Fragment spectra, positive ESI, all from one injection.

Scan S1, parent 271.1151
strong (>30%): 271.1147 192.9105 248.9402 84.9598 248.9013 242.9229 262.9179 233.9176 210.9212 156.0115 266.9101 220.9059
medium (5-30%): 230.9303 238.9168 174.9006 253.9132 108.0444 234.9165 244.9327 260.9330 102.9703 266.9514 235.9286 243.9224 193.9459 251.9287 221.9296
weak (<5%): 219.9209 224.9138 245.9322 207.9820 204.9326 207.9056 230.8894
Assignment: Likely inorganic or metal-containing ion. It comes off at 3.0 min.

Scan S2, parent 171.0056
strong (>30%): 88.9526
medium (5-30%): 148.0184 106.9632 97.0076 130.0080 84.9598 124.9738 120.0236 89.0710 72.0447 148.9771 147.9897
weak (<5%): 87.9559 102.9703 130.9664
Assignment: No annotation. It comes off at 3.0 min.

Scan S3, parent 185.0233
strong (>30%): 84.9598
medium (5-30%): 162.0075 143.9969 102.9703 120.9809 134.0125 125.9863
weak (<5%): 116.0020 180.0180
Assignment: Likely calcium adduct ion: CaC5H9N2O3+. It comes off at 3.0 min.

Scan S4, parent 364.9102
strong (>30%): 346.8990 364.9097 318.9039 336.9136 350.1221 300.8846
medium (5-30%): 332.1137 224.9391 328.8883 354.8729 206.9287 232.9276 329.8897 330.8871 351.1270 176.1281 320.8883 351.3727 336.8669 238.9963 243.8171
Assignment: Likely inorganic or metal-containing ion. It comes off at 3.0 min.

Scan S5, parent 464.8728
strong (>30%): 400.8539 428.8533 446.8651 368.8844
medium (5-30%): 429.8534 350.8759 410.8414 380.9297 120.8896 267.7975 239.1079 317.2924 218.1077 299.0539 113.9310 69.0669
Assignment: Likely inorganic or metal-containing ion. It comes off at 3.0 min.

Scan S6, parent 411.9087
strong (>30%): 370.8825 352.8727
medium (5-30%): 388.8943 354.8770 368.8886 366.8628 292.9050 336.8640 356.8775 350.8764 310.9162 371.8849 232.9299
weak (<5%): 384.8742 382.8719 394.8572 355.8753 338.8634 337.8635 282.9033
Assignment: Likely inorganic or metal-containing ion. It comes off at 2.9 min.

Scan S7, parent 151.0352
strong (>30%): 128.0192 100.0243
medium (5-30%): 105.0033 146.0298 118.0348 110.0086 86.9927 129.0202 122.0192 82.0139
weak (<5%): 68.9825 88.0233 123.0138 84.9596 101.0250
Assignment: Likely magnesium adduct ion: MgC5H7N2O2+. It comes off at 2.9 min.

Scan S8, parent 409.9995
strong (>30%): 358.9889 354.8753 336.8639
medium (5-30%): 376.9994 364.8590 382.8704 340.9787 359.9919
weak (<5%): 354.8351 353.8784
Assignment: Likely inorganic or metal-containing ion. It comes off at 2.8 min.

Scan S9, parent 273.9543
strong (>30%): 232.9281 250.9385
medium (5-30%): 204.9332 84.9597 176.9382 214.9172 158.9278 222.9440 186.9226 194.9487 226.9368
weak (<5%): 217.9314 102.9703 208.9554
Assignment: Likely inorganic or metal-containing ion. It comes off at 2.8 min.

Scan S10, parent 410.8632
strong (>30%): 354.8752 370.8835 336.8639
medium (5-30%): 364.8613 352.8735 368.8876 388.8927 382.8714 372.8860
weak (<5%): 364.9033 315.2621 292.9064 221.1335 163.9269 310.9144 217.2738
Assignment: Likely inorganic or metal-containing ion. It comes off at 2.9 min.

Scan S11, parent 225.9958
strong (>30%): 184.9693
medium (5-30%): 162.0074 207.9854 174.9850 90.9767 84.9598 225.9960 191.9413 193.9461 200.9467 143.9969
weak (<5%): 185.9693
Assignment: Likely inorganic or metal-containing ion. It comes off at 2.9 min.

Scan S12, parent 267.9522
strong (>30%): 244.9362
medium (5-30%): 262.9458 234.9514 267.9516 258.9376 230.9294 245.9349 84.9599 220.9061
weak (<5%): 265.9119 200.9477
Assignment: Likely inorganic or metal-containing ion. It comes off at 2.9 min.

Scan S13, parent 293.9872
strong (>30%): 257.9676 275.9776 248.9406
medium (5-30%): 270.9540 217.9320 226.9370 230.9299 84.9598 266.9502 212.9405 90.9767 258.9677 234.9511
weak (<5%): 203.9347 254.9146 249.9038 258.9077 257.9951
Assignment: Likely inorganic or metal-containing ion. It comes off at 2.9 min.

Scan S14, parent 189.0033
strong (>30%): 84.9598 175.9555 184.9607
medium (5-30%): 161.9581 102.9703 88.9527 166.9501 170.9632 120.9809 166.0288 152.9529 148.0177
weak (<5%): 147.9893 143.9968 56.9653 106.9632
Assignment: Likely inorganic or metal-containing ion. It comes off at 2.8 min.

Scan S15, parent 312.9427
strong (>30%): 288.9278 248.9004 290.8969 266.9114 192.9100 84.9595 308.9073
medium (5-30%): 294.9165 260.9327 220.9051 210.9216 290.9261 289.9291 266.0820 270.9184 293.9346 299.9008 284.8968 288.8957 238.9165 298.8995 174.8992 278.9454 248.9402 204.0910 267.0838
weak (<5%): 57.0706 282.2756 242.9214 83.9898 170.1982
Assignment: Likely inorganic or metal-containing ion. It comes off at 3.0 min.

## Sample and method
Mass spectrometer: Q Exactive
Study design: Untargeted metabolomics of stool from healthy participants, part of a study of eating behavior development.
Method: C18 RP-UHPLC, Q Exactive, positive mode
Run type: standard
Study: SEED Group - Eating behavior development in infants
Keywords: Metabolomics
